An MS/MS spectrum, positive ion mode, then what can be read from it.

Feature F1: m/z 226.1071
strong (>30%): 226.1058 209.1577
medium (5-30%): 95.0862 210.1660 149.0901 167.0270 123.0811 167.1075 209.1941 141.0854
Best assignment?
Ion formula probably C11H16NO4+. This ion alone may not settle the call. RT = 2.6 min

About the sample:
Organism or sample type: Homo sapiens
Mass spectrometer: maXis
Study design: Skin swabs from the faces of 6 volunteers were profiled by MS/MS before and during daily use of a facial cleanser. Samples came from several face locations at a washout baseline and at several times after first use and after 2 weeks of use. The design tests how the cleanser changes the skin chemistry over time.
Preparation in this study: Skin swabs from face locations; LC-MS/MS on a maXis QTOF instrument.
Sample: time: day 1, 0 hours after first use; treatment: Colgate facial cleanser; material: facial skin swab
Data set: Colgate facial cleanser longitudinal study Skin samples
